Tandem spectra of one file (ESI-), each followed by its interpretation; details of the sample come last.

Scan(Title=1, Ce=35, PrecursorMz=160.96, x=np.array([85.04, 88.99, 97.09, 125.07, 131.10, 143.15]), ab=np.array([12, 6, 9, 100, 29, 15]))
Composition C6H3Cl2O-; not identified further. This scan alone may not settle the call. Elutes at 2509 s.

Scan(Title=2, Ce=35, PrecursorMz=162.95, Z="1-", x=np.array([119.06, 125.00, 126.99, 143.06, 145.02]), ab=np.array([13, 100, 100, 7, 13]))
Tentative composition C6H3Cl2O-. What was isolated is the M+2 isotope of that ion. Elutes at 2510 s.

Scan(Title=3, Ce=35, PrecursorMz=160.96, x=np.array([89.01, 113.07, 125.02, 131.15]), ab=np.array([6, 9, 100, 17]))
Composition C6H3Cl2O-; not identified further. This scan alone may not settle the call. Elutes at 2511 s.

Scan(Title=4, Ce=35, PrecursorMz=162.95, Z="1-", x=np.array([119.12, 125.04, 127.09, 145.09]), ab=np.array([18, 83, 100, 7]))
Tentative composition C6H3Cl2O-. What was isolated is the M+2 isotope of that ion. Elutes at 2512 s.

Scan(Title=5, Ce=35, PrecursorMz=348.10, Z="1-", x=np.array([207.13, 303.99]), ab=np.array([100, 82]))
Tentative composition C16H18N3O4S-. This scan alone may not settle the call. Elutes at 2514 s.

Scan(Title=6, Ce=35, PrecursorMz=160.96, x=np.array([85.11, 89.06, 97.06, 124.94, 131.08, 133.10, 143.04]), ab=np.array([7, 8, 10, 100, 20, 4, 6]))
Composition C6H3Cl2O-; not identified further. This scan alone may not settle the call. Elutes at 2515 s.

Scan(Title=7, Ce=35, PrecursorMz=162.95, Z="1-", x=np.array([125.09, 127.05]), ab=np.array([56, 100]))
Tentative composition C6H3Cl2O-. What was isolated is the M+2 isotope of that ion. Elutes at 2515 s.

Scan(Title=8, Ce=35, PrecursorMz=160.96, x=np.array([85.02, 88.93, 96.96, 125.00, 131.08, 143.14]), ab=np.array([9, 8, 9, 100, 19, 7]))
Composition C6H3Cl2O-; not identified further. This scan alone may not settle the call. Elutes at 2516 s.

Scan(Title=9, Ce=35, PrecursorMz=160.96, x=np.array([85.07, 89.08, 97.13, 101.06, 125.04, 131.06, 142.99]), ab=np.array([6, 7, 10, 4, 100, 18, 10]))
Composition C6H3Cl2O-; not identified further. This scan alone may not settle the call. Elutes at 2518 s.

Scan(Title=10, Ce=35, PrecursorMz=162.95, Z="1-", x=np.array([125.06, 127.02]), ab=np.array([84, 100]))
Tentative composition C6H3Cl2O-. What was isolated is the M+2 isotope of that ion. Elutes at 2519 s.

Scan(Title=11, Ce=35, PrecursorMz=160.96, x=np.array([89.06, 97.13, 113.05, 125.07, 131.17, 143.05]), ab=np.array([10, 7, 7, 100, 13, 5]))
Composition C6H3Cl2O-; not identified further. This scan alone may not settle the call. Elutes at 2520 s.

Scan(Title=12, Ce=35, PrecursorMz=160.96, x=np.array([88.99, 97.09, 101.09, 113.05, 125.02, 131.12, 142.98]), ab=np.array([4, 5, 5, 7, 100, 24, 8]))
Composition C6H3Cl2O-; not identified further. This scan alone may not settle the call. Elutes at 2522 s.

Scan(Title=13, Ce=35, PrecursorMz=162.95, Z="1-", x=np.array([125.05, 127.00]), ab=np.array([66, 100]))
Tentative composition C6H3Cl2O-. What was isolated is the M+2 isotope of that ion. Elutes at 2522 s.

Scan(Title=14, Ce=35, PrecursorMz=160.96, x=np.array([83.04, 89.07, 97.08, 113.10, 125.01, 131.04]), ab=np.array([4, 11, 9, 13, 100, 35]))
Composition C6H3Cl2O-; not identified further. This scan alone may not settle the call. Elutes at 2523 s.

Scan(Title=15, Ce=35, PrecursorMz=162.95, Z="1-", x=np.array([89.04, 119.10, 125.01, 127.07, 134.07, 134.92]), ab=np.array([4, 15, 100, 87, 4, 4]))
Tentative composition C6H3Cl2O-. What was isolated is the M+2 isotope of that ion. Elutes at 2524 s.

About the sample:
Listed for the study as a whole: Jatropha curcas, blank sample
Mass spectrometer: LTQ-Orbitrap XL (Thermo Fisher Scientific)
This injection: dev stage: stage 4; isolate: KDRI2022_SE15_JC0004; organism: Jatropha curcas; tissue: fruit
Study: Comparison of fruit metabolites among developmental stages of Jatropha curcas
